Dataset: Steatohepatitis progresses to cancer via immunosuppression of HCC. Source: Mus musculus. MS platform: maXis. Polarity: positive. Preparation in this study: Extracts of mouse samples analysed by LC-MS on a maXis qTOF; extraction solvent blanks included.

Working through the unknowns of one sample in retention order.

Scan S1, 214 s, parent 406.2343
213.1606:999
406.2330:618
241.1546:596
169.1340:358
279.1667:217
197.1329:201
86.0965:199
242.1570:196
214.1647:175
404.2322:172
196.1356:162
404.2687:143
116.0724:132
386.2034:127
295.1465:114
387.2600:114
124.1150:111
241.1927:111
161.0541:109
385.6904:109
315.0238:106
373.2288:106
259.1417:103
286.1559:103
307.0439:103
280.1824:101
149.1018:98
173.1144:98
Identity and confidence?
Fragments: 241.1546 C12H21N2O3+, 213.1606 C11H21N2O2+, 197.1329 C15H17+, 196.1356 C11H18NO2+, 169.1340 C9H17N2O+, 86.0965 C5H12N+. Tentative composition C21H32N3O5+.

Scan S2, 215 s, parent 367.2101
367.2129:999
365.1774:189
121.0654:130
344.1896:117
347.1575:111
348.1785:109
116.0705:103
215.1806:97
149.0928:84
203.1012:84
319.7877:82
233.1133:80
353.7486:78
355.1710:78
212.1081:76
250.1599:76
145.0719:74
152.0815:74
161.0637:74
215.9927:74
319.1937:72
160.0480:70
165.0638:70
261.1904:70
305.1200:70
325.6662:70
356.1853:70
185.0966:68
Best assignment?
Tentative composition C20H31O6+. This scan alone may not settle the call.

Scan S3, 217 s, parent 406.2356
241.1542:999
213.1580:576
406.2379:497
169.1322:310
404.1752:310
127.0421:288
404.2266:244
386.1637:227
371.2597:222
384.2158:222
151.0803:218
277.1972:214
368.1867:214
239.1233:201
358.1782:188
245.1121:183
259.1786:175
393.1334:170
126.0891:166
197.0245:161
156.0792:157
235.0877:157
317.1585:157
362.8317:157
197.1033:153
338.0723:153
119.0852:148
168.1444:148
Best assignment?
Tentative composition C21H32N3O5+. This scan alone may not settle the call.

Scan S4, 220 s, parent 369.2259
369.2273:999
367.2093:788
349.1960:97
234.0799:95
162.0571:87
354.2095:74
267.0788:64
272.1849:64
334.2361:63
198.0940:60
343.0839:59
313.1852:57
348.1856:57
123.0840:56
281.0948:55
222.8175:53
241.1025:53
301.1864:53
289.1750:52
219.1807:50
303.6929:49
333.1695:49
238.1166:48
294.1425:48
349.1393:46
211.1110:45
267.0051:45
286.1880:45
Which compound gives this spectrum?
Tentative composition C20H33O6+. This ion alone may not settle the call.

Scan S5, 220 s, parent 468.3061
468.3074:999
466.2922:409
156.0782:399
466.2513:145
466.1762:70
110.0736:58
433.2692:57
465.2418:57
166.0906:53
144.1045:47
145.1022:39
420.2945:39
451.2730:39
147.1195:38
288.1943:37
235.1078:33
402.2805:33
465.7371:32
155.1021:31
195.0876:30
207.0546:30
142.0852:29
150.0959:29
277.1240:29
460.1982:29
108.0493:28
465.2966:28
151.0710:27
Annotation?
Mass differences fit H2O + NH3 to 433.2692. Tentative composition C24H42N3O6+. This scan alone may not settle the call.

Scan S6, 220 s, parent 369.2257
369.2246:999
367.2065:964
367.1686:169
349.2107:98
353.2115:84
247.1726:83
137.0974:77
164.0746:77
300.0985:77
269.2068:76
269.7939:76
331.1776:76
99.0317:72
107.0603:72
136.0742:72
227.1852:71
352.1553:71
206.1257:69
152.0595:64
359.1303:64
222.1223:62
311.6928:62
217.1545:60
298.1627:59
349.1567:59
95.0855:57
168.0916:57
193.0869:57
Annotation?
Tentative composition C20H33O6+. This ion alone may not settle the call.

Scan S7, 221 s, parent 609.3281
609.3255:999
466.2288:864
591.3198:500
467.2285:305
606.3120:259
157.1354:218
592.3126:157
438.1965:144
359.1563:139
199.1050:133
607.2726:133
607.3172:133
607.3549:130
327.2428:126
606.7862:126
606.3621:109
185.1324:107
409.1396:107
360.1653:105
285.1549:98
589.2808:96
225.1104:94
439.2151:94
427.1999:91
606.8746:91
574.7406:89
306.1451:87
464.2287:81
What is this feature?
Mass differences fit H2O to 591.3198. C33H45N4O7+; most likely C33H44N4O7 as [M+H]+. No structure assigned. Class: Tetrapyrroles and derivatives. This scan alone may not settle the call.

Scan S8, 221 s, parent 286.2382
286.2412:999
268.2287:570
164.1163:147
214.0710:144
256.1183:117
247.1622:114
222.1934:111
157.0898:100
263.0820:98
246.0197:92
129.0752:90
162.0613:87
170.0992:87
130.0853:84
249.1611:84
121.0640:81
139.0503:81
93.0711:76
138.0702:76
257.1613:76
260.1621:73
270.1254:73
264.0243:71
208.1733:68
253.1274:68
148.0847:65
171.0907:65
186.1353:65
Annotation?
Mass differences fit H2O to 268.2287. Peaks explained: 268.2287 C16H30NO2+, 130.0853 C6H12NO2+, 121.0640 C8H9O+. Tentative composition C16H32NO3+.

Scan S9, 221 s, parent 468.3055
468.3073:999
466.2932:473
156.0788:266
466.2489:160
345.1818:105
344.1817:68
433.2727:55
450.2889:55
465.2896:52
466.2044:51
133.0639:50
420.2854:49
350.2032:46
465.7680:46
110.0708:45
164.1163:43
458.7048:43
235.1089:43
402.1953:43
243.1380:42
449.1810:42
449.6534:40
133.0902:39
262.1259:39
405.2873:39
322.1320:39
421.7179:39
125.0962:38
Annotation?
Tentative composition C24H42N3O6+. This scan alone may not settle the call.

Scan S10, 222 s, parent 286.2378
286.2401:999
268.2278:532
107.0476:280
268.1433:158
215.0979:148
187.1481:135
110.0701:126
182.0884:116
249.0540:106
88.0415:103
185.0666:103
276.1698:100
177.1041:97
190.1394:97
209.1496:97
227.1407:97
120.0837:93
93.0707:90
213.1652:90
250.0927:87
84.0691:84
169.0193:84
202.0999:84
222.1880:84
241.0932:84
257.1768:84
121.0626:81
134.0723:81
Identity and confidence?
Mass differences fit H2O to 268.2278. Peaks explained: 268.2278 C16H30NO2+, 187.1481 C14H19+. Tentative composition C16H32NO3+.

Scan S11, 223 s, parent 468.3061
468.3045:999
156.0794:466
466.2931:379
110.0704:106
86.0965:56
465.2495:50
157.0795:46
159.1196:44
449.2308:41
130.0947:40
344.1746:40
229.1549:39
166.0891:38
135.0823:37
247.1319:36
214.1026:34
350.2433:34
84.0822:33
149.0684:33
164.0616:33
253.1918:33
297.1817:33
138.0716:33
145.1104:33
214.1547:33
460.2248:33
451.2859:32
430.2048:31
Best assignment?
Tentative composition C24H42N3O6+. This scan alone may not settle the call.

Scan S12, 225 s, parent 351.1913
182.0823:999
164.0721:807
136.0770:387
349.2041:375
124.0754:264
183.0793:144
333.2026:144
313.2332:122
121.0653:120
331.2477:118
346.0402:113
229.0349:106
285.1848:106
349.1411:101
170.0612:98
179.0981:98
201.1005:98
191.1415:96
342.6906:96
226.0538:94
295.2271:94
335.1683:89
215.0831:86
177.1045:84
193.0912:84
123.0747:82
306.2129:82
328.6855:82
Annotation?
C18H27N2O5+; most likely C18H26N2O5 as [M+H]+. No structure assigned. This scan alone may not settle the call.
Candidates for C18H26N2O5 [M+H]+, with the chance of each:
  CN(C)c1ccc(C(=O)OCC(=O)NC2CCCCC(O)C2)cc1O (in silico) (0.08)
  CC(=O)c1c(C)[nH]c(C(=O)OC(C)C(=O)N2CC(C)OC(C)C2)c1C (0.04)
  not listed (0.88)

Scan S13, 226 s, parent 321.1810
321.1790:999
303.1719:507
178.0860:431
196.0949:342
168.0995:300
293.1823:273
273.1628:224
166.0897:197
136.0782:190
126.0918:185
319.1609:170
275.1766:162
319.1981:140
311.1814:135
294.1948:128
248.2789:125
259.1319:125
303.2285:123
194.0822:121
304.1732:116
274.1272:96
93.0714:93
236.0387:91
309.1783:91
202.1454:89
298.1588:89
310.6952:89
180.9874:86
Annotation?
Mass differences fit H2O to 303.1719, CH2O2 to 275.1766. The ion is C17H25N2O4+. This scan alone may not settle the call.

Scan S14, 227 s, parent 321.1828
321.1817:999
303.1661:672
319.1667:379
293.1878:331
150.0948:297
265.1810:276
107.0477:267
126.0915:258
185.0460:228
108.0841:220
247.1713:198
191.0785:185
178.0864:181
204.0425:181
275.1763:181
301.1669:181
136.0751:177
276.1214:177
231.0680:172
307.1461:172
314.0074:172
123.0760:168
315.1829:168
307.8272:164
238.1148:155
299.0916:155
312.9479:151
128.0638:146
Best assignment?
Mass differences fit CO to 293.1878, CH2O2 to 275.1763. The ion is C17H25N2O4+. This scan alone may not settle the call.

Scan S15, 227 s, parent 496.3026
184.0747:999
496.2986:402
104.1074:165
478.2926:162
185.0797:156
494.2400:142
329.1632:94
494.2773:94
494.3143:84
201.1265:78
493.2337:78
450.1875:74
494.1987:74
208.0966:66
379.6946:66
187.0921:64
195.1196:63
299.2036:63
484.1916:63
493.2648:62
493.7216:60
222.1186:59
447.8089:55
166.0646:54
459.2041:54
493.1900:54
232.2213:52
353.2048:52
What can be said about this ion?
Mass differences fit H2O to 478.2926. Fragments: 478.2926 C23H45NO7P+, 208.0966 C11H14NO3+, 201.1265 C14H17O+, 104.1074 C5H14NO+. Tentatively the lipid PC 15:0 (C23H46NO8P, [M+H]+).
